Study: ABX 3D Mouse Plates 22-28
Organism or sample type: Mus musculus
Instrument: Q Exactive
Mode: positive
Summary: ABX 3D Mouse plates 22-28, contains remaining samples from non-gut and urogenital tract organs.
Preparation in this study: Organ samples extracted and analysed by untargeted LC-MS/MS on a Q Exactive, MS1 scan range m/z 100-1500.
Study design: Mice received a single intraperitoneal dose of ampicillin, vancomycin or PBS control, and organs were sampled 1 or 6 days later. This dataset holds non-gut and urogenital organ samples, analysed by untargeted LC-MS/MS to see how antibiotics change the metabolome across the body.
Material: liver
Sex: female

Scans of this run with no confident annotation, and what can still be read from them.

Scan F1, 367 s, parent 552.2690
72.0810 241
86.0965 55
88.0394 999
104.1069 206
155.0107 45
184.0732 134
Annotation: By mass alone: 104.1069 C5H14NO+, 88.0394 C3H6NO2+, 86.0965 C5H12N+, 72.0810 C4H10N+.

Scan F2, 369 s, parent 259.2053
58.0656 999
69.0703 116 C5H9+
71.0494 101 C4H7O+
85.0649 88 C5H9O+
159.1170 121 C12H15+
161.1322 144 C12H17+ (C6H10O lost)
171.1170 105 C13H15+ (C5H12O lost)
175.1485 695 C13H19+ (C5H8O lost)
185.1320 112 C14H17+ (C4H10O lost)
259.2053 774 precursor
Annotation: The ion is C18H27O+.

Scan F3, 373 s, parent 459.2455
57.0704 58 C4H9+
71.0858 101 C5H11+
85.1013 30 C6H13+
93.0752 24
95.0858 26 C7H11+
146.9818 585 C2H5NaO4P+
313.2734 295 C19H37O3+
419.2185 26
459.2487 999 precursor
Annotation: Ion formula probably C21H41NaO7P+. Class: Glycerophospholipids.
Chance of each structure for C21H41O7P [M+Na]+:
  CCCCCCCCCCCCCCCC(=O)OCC(O)COP1(=O)OCCO1 (in silico): 12%
  none of these: 88%

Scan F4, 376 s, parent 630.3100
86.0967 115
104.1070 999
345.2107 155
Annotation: By mass alone: 104.1070 C5H14NO+, 86.0967 C5H12N+.

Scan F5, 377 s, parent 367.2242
72.8834 71
79.9326 61
90.9763 73
98.0720 67
200.7916 63
349.2137 999 C22H30NaO2+ (H2O lost)
350.2171 116
367.2266 536 precursor
Annotation: Ion formula probably C22H32NaO3+.

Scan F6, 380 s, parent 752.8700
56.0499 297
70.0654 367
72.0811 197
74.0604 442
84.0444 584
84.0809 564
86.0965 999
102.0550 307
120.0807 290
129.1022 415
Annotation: By mass alone: 129.1022 C6H13N2O+, 120.0807 C8H10N+, 102.0550 C4H8NO2+, 86.0965 C5H12N+, 84.0809 C5H10N+, 84.0444 C4H6NO+, 74.0604 C3H8NO+, 72.0811 C4H10N+, 70.0654 C4H8N+, 56.0499 C3H6N+.

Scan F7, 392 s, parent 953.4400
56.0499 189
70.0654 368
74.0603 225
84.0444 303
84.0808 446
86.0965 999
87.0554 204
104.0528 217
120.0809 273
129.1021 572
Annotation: By mass alone: 129.1021 C6H13N2O+, 120.0809 C8H10N+, 87.0554 C3H7N2O+, 86.0965 C5H12N+, 84.0808 C5H10N+, 84.0444 C4H6NO+, 74.0603 C3H8NO+, 70.0654 C4H8N+, 56.0499 C3H6N+.

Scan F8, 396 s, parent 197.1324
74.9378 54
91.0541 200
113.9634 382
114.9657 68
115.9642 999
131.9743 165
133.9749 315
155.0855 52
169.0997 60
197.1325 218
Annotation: Ion formula probably C15H17+. This spectrum alone may not be enough to confirm it. Some main peaks are unassigned, so the spectrum may be mixed.

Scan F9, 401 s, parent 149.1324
65.0389 217 C5H5+ (C6H12 lost)
67.0546 124 C5H7+ (C6H10 lost)
67.9352 111
79.0544 238 C6H7+ (C5H10 lost)
81.0701 305 C6H9+ (C5H8 lost)
93.0698 337 C7H9+ (C4H8 lost)
107.0855 280 C8H11+ (C3H6 lost)
121.0285 999
121.1009 104 C9H13+ (C2H4 lost)
149.1327 652 precursor
Annotation: Likely formula C11H18O ([M+H-H2O]+, ion C11H17+). A better scan would help confirm this.
Chance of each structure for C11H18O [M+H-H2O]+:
  2,4-Undecadienal, CCCCCCC=CC=CC=O: 11%
  Nopol, CC1(C)C2CC=C(CCO)C1C2: 4%
  none of these: 85%

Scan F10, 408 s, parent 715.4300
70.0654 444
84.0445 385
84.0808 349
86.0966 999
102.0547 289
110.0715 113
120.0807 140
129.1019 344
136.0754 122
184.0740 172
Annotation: By mass alone: 136.0754 C8H10NO+, 120.0807 C8H10N+, 110.0715 C5H8N3+, 102.0547 C4H8NO2+, 86.0966 C5H12N+, 84.0808 C5H10N+, 84.0445 C4H6NO+, 70.0654 C4H8N+.

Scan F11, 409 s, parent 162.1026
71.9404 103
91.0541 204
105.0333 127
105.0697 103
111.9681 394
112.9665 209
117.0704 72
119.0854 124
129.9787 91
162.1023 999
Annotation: Ion formula probably C9H12N3+. This spectrum alone may not be enough to confirm it.

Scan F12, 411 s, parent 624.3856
60.0812 44 C3H10N+
86.0965 162 C5H12N+
104.1071 162 C5H14NO+
184.0733 999 C5H15NO4P+
185.0767 40
Annotation: Tentatively the lipid PC 22:1;O2 (C30H58NO10P, [M+H]+).

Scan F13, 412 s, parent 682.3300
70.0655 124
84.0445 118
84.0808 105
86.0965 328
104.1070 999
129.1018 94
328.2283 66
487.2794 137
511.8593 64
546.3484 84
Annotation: By mass alone: 104.1070 C5H14NO+, 86.0965 C5H12N+, 84.0808 C5H10N+, 84.0445 C4H6NO+, 70.0655 C4H8N+.

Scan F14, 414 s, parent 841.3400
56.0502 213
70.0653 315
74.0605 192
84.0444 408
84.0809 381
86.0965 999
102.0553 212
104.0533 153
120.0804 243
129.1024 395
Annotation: By mass alone: 129.1024 C6H13N2O+, 120.0804 C8H10N+, 102.0553 C4H8NO2+, 86.0965 C5H12N+, 84.0809 C5H10N+, 84.0444 C4H6NO+, 74.0605 C3H8NO+, 70.0653 C4H8N+, 56.0502 C3H6N+.

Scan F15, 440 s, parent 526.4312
88.0394 102
89.0598 999
106.0498 44
133.0860 577
155.0102 65
177.1120 121
327.2013 247 C14H31O8+
341.3055 164
Annotation: Likely formula C27H56O8 ([M+NH4]+, ion C27H60NO8+).
Chance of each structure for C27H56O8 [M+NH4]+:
  CCCCCCCCCCCCCOCCOCCOCCOCCOCCOCCOCCO: 22%
  CCCCCCCCCCCC(C)OCCOCCOCCOCCOCCOCCOCCO (in silico): 6%
  CC(C)CCCCCCCCCCOCCOCCOCCOCCOCCOCCOCCO: 4%
  none of these: 68%

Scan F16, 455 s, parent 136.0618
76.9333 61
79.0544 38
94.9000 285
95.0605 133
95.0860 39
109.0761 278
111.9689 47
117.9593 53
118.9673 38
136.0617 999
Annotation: Ion formula probably C5H6N5+. This spectrum alone may not be enough to confirm it.

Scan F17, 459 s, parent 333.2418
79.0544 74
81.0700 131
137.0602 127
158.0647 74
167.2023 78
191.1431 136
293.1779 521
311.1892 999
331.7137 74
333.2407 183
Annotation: The ion is C21H33O3+. A better scan would help confirm this. Some main peaks are unassigned, so the spectrum may be mixed.

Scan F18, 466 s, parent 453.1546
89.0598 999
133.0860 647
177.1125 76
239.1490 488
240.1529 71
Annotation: By mass alone: 133.0860 C6H13O3+, 89.0598 C4H9O2+.

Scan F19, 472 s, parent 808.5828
81.0701 70 C6H9+
83.0856 60 C6H11+
86.0967 448 C5H12N+
95.0855 77 C7H11+
146.9819 999 C2H5NaO4P+
184.0735 363
290.9872 58
499.0094 54
593.6313 54
625.5167 59
Annotation: Likely formula C44H84NO8P ([M+Na]+, ion C44H84NNaO8P+). Class: Glycerophospholipids.

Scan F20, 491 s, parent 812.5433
86.0965 399 C5H12N+
95.0858 40 C7H11+
146.9819 215 C2H5NaO4P+
184.0735 999
185.0769 57
207.9983 48 C3H8NNaO6P+
490.3014 41
629.4711 78 C39H66O4P+
664.2416 40
774.5439 44
Annotation: Ion formula probably C42H80NNaO10P+.

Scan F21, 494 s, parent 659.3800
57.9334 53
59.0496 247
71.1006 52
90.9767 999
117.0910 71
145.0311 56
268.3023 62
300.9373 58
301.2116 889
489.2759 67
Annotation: By mass alone: 117.0910 C6H13O2+, 59.0496 C3H7O+.

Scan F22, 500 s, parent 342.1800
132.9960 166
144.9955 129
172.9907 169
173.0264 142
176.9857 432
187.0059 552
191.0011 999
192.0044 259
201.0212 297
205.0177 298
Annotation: Likely calcium adduct ion: CaC13H31N2O4Na+.

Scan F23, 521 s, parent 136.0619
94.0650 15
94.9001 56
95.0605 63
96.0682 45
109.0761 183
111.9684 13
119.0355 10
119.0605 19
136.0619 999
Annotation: The ion is C5H6N5+.

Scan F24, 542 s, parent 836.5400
57.0706 43 C4H9+
67.0545 43 C5H7+
81.0701 54 C6H9+
86.0965 139 C5H12N+
124.9999 58 C2H6O4P+
184.0736 999 C5H15NO4P+
185.0774 133
Annotation: Ion formula probably C46H79NO10P+. Class: Glycerophospholipids. A better scan would help confirm this.

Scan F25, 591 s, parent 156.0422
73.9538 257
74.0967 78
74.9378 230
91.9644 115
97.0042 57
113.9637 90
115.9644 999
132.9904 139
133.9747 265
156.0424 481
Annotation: Likely inorganic or metal-containing ion.

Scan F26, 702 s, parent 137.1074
54.0343 14 C3H4N+ (C5H9N lost)
56.0500 27 C3H6N+ (C5H7N lost)
95.0605 65 C5H7N2+ (C3H6 lost)
96.0443 25
96.0556 23
97.0758 14 C5H9N2+ (C3H4 lost)
109.0760 113 C6H9N2+ (C2H4 lost)
110.0718 14
110.0791 13
137.1073 999 precursor
Annotation: Likely formula C8H12N2 ([M+H]+, ion C8H13N2+).

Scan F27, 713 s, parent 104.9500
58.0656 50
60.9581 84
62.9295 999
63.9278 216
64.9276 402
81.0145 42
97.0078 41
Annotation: Likely inorganic or metal-containing ion.

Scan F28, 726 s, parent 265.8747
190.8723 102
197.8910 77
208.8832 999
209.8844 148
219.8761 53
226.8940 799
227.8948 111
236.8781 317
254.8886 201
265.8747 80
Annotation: Likely inorganic or metal-containing ion.
